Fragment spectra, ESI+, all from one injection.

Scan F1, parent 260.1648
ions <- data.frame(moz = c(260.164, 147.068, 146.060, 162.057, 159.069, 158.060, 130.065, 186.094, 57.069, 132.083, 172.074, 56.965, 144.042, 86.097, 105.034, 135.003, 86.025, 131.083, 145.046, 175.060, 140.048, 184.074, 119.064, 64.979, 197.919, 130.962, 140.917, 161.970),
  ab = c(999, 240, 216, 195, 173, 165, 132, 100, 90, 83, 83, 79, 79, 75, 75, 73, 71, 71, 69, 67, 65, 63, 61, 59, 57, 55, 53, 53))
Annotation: Likely formula C16H21NO2 ([M+H]+, ion C16H22NO2+). Observed at 13.7 min.

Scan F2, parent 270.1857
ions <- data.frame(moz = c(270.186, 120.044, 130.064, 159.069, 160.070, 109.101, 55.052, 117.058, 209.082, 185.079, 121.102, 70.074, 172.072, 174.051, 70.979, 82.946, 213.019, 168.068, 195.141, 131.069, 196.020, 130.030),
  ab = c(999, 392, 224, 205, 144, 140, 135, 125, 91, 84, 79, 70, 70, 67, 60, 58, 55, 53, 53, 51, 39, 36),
  assignment = c("C18H24NO+ precursor", "C7H6NO+", "C9H8N+", "C10H9NO+•", NA, "C8H13+", NA, "C8H7N+•", NA, NA, "C9H13+", NA, NA, NA, NA, NA, NA, NA, NA, NA, NA, NA))
Annotation: Ion formula probably C18H24NO+. Observed at 13.7 min.
Ranked candidates for C18H23NO [M+H]+: 0.12 3-methyl-2-[(E)-oct-2-enyl]-1H-quinolin-4-one, CCCCCC=CCc1[nH]c2ccccc2c(=O)c1C; 0.03 O=c1[nH]c2ccccc2cc1CCCC1CCCCC1 (in silico); 0.85 other

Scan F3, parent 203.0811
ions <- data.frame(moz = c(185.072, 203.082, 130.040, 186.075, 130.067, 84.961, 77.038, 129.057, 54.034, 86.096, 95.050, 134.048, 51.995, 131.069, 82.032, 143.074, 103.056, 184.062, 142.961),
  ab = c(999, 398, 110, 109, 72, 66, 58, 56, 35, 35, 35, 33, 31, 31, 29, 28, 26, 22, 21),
  assignment = c("C11H9N2O+ (H2O lost)", "C11H11N2O2+ precursor", "C9H6O+•", NA, NA, NA, "C6H5+ phenyl", NA, NA, NA, NA, NA, NA, NA, NA, NA, NA, NA, NA))
Annotation: Likely Vasicinone, O=c1c2ccccc2nc2n1CCC2O (C11H10N2O2, [M+H]+). A better scan would help confirm this. Observed at 13.7 min.
Ranked candidates for C11H10N2O2 [M+H]+: 0.81 Vasicinone, O=c1c2ccccc2nc2n1CCC2O; 0.19 other

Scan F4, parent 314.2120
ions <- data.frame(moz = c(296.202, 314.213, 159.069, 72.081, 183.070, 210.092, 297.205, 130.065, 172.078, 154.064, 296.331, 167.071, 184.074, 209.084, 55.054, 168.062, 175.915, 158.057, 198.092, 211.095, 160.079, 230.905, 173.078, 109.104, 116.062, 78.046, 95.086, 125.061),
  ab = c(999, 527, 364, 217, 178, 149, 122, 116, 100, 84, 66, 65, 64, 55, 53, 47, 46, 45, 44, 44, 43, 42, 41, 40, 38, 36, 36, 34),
  assignment = c("C20H26NO+ (H2O lost)", "C20H28NO2+ precursor", "C10H9NO+•", "C4H10N+", NA, NA, NA, "C9H8N+", NA, NA, NA, NA, NA, NA, "C4H7+", NA, NA, NA, "C13H12NO+", NA, NA, NA, NA, NA, NA, NA, NA, NA))
Annotation: Likely formula C20H27NO2 ([M+H]+, ion C20H28NO2+). A better scan would help confirm this. Observed at 13.7 min.
Ranked candidates for C20H27NO2 [M+H]+: 0.20 Oxilorphan, Oc1ccc2c(c1)C13CCCCC1(O)C(C2)N(CC1CC1)CC3; 0.10 3-(3-hydroxyundec-4-enyl)-1H-quinolin-4-one, CCCCCCC=CC(O)CCc1c[nH]c2ccccc2c1=O; 0.06 Kobusine, C=C1C2CC3C4N5CC6(C)CCCC47C6C5CC3(C1O)C7C2O; 0.64 other

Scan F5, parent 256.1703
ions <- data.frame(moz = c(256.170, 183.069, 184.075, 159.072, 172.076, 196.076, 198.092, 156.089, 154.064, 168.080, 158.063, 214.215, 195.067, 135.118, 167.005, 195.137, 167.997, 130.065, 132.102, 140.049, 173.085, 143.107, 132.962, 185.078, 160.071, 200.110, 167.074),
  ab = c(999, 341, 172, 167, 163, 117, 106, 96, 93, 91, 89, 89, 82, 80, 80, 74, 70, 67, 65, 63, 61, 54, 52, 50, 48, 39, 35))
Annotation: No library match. No formula scored well. Small ions: 135.118 C10H15+, 130.065 C9H8N+. Often a marker: 130.065 (indole methylene); isomers are possible. Observed at 13.7 min.

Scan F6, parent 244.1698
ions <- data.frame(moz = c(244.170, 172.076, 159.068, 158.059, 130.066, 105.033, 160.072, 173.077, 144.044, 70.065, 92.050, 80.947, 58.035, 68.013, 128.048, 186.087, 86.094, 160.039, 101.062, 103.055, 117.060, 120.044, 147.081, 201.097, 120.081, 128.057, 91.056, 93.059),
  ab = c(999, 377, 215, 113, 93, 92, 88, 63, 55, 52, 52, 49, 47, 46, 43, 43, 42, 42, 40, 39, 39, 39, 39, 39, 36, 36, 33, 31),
  assignment = c("C16H22NO+ precursor", "C11H10NO+ (C5H12 lost)", "C10H9NO+•", "C10H8NO+ (C6H14 lost)", NA, "C7H5O+", NA, NA, "C9H6NO+", "C4H8N+", "C6H6N+", NA, NA, "C3H2NO+", NA, NA, NA, NA, NA, "C8H7+", NA, "C7H6NO+", "C10H11O+ (C6H11N lost)", NA, "C8H10N+", NA, NA, NA))
Annotation: Likely formula C16H21NO ([M+H]+, ion C16H22NO+). A better scan would help confirm this. Observed at 13.7 min.
Ranked candidates for C16H21NO [M+H]+: 0.30 HHQ, CCCCCCCc1cc(=O)c2ccccc2[nH]1; 0.17 2-(5-methylhexyl)-1H-quinolin-4-one, CC(C)CCCCc1cc(=O)c2ccccc2[nH]1; 0.53 other

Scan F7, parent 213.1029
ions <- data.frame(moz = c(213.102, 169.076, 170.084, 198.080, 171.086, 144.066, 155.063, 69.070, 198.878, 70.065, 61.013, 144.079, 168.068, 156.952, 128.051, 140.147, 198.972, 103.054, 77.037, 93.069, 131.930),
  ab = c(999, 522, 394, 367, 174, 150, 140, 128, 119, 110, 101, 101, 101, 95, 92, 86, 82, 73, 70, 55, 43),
  assignment = c("C13H13N2O+ precursor", "C11H9N2+ (C2H4O lost)", "C11H10N2+•", "C12H10N2O+•", NA, NA, NA, "C5H9+", NA, "C4H8N+", NA, NA, "C11H8N2+•", NA, NA, NA, NA, "C8H7+", NA, NA, NA))
Annotation: Likely formula C13H12N2O ([M+H]+, ion C13H13N2O+). A better scan would help confirm this. Observed at 13.7 min.
Ranked candidates for C13H12N2O [M+H]+: 0.35 Harmine, COc1ccc2c(c1)[nH]c1c(C)nccc12; 0.11 6-Methoxyharman, COc1ccc2[nH]c3c(C)nccc3c2c1; 0.03 7-methoxy-1-methyl-2H-pyrido[3,4-b]indole, COc1ccc2c3cc[nH]c(C)c-3nc2c1; 0.51 other

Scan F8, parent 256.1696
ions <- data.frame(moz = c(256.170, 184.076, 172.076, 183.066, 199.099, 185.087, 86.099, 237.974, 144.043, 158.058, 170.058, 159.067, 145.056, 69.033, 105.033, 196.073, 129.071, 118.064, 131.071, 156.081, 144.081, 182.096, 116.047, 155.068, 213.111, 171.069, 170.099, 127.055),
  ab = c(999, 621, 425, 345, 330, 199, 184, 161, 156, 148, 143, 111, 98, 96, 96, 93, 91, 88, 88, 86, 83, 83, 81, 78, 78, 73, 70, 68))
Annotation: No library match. No formula scored well. Small ions: 156.081 C11H10N+, 144.081 C10H10N+, 129.071 C10H9+, 127.055 C10H7+. Observed at 13.7 min.

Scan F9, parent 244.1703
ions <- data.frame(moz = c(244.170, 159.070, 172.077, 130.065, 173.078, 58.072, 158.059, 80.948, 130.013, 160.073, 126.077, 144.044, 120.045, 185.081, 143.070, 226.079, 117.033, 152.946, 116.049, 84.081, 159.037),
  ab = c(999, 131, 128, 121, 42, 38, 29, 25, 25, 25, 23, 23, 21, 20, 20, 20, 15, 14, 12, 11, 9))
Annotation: Ion formula C16H22NO+; adduct and structure open. A better scan would help confirm this. Observed at 13.7 min.

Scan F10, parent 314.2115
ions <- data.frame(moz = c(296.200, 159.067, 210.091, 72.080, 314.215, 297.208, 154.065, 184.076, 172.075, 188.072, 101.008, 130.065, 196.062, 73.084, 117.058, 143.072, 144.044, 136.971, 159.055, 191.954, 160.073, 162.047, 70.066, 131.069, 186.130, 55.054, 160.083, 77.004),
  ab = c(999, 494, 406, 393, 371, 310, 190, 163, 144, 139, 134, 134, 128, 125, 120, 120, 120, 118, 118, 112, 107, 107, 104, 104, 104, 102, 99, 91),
  assignment = c("C20H26NO+ (H2O lost)", "C10H9NO+•", NA, "C4H10N+", "C20H28NO2+ precursor", "C20H27NO+•", "C11H8N+", "C12H10NO+", "C11H10NO+", "C11H10NO2+", NA, "C9H8N+", NA, NA, "C8H7N+•", NA, "C9H6NO+", NA, NA, NA, NA, NA, NA, NA, NA, "C4H7+", NA, NA))
Annotation: Likely formula C20H27NO2 ([M+H]+, ion C20H28NO2+). Likely class: Quinolines and derivatives. Observed at 13.7 min.

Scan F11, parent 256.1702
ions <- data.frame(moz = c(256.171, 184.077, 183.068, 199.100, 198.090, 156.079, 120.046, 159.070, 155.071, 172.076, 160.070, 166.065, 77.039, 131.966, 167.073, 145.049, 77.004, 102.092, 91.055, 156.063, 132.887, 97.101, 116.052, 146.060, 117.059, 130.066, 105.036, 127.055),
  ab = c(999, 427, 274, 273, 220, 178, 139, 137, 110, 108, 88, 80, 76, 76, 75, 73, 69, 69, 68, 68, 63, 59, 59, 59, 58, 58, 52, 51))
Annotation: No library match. No formula scored well. Small ions: 127.055 C10H7+, 97.101 C7H13+, 77.039 C6H5+. Observed at 13.7 min.

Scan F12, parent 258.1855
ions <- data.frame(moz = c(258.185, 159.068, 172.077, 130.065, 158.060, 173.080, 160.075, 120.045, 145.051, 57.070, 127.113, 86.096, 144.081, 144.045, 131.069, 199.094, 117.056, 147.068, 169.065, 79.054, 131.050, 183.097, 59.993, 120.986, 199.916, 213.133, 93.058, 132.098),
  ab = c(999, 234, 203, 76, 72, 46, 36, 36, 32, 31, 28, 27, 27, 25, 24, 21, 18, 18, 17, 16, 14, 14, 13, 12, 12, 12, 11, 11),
  assignment = c("C17H24NO+ precursor", "C10H9NO+•", "C11H10NO+ (C6H14 lost)", "C9H8N+", "C10H8NO+", NA, "C10H10NO+ (C7H14 lost)", "C7H6NO+", NA, "C4H9+", "C8H15O+", "C5H12N+", "C10H10N+", "C9H6NO+", NA, NA, NA, NA, NA, "C6H7+", "C9H7O+", NA, NA, NA, NA, NA, NA, NA))
Annotation: [M+H]+ of C17H23NO; best candidate, uncertain: 2-n-octyl-4-hydroxyquinoline, CCCCCCCCc1cc(=O)c2ccccc2[nH]1. Likely class: Quinolines and derivatives. Observed at 13.7 min.
Ranked candidates for C17H23NO [M+H]+: 0.64 2-n-octyl-4-hydroxyquinoline, CCCCCCCCc1cc(=O)c2ccccc2[nH]1; 0.03 2-(6-methylheptyl)-1H-quinolin-4-one, CC(C)CCCCCc1cc(=O)c2ccccc2[nH]1; 0.33 other

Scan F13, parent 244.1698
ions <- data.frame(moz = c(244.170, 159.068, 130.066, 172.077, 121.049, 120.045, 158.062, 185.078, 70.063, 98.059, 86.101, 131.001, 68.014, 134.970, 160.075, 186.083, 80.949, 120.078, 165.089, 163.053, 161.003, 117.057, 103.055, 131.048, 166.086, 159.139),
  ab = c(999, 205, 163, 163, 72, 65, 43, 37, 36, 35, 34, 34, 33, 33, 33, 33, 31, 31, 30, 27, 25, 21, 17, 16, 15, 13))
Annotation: Likely formula C16H21NO ([M+H]+, ion C16H22NO+). Observed at 13.7 min.

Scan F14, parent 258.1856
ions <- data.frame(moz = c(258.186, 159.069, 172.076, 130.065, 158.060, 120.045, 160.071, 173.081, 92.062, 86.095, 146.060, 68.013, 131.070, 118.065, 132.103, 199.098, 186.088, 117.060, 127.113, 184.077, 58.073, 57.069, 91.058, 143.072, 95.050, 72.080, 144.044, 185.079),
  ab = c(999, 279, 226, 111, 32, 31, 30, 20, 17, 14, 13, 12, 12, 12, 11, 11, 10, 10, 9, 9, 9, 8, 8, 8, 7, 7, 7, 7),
  assignment = c("C17H24NO+ precursor", "C10H9NO+•", "C11H10NO+ (C6H14 lost)", "C9H8N+", "C10H8NO+", "C7H6NO+", NA, NA, NA, NA, "C9H8NO+", "C3H2NO+", NA, "C8H8N+", NA, NA, NA, NA, NA, NA, NA, NA, NA, NA, NA, NA, NA, NA))
Annotation: [M+H]+ of C17H23NO; best candidate, uncertain: 2-n-octyl-4-hydroxyquinoline, CCCCCCCCc1cc(=O)c2ccccc2[nH]1. Likely class: Quinolines and derivatives. Observed at 13.7 min.
Ranked candidates for C17H23NO [M+H]+: 0.67 2-n-octyl-4-hydroxyquinoline, CCCCCCCCc1cc(=O)c2ccccc2[nH]1; 0.03 2-(6-methylheptyl)-1H-quinolin-4-one, CC(C)CCCCCc1cc(=O)c2ccccc2[nH]1; 0.30 other

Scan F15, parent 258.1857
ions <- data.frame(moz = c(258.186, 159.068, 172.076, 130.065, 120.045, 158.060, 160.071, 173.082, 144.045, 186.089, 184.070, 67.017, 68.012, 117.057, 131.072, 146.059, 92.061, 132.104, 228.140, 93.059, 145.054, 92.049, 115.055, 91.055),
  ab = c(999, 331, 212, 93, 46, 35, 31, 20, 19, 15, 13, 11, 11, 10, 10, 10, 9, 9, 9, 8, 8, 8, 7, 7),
  assignment = c("C17H24NO+ precursor", "C10H9NO+•", "C11H10NO+ (C6H14 lost)", "C9H8N+", "C7H6NO+", "C10H8NO+", NA, NA, "C9H6NO+", NA, NA, NA, NA, NA, NA, NA, NA, NA, NA, NA, NA, NA, NA, NA))
Annotation: [M+H]+ of C17H23NO; best candidate, uncertain: 2-n-octyl-4-hydroxyquinoline, CCCCCCCCc1cc(=O)c2ccccc2[nH]1. Likely class: Quinolines and derivatives. Observed at 13.8 min.
Ranked candidates for C17H23NO [M+H]+: 0.68 2-n-octyl-4-hydroxyquinoline, CCCCCCCCc1cc(=O)c2ccccc2[nH]1; 0.03 2-(6-methylheptyl)-1H-quinolin-4-one, CC(C)CCCCCc1cc(=O)c2ccccc2[nH]1; 0.29 other

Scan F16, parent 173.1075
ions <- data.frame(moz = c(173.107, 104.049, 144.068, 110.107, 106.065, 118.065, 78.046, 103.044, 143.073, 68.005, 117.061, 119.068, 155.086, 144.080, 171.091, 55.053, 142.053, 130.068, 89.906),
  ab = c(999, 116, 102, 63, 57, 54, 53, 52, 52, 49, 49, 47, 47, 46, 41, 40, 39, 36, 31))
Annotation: Ion formula C11H13N2+; adduct and structure open. Observed at 13.8 min.

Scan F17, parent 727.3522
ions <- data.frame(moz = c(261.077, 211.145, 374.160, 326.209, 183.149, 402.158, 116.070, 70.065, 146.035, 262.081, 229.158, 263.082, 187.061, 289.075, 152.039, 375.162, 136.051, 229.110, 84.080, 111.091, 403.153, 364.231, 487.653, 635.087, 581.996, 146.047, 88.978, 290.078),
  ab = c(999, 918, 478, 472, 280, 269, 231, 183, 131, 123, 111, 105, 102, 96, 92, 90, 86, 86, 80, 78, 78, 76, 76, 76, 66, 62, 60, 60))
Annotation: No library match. No formula scored well. Small ions: 116.070 C5H10NO2+, 111.091 C6H11N2+, 70.065 C4H8N+. Often a marker: 70.065 (proline immonium); isomers are possible. Observed at 13.8 min.

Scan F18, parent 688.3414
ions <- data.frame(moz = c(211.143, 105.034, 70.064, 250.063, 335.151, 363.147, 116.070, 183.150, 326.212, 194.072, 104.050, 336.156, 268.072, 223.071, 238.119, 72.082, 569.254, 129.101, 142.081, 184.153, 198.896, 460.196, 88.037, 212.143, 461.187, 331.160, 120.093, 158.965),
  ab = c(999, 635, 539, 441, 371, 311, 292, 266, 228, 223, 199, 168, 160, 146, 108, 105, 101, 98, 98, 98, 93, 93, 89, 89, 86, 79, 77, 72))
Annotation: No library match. No formula scored well. Small ions: 116.070 C5H10NO2+, 104.050 C7H6N+. Observed at 13.8 min.

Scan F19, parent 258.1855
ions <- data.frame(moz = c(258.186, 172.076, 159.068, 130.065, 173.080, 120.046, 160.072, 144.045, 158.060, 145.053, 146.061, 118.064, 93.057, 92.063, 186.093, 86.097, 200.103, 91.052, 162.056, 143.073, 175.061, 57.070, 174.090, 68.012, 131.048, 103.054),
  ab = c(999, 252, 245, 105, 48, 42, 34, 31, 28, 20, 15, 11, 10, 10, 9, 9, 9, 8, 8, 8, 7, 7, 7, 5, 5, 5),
  assignment = c("C17H24NO+ precursor", "C11H10NO+ (C6H14 lost)", "C10H9NO+•", "C9H8N+", NA, NA, NA, "C9H6NO+", "C10H8NO+", NA, "C9H8NO+", NA, NA, NA, NA, NA, NA, NA, NA, NA, NA, NA, NA, NA, NA, NA))
Annotation: [M+H]+ of C17H23NO; best candidate, uncertain: 2-n-octyl-4-hydroxyquinoline, CCCCCCCCc1cc(=O)c2ccccc2[nH]1. Likely class: Quinolines and derivatives. Observed at 13.8 min.
Ranked candidates for C17H23NO [M+H]+: 0.68 2-n-octyl-4-hydroxyquinoline, CCCCCCCCc1cc(=O)c2ccccc2[nH]1; 0.03 2-(6-methylheptyl)-1H-quinolin-4-one, CC(C)CCCCCc1cc(=O)c2ccccc2[nH]1; 0.29 other

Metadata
Species: Pseudomonas aeruginosa
Instrument: timsTOF Pro
This injection: method: reversed-phase C18 LC-MS, ESI positive, timsTOF Pro; medium: LB medium; time: grown to OD600 about 2; strain: isolate CH2690; extract: methanol; material: bacterial cell pellet
Data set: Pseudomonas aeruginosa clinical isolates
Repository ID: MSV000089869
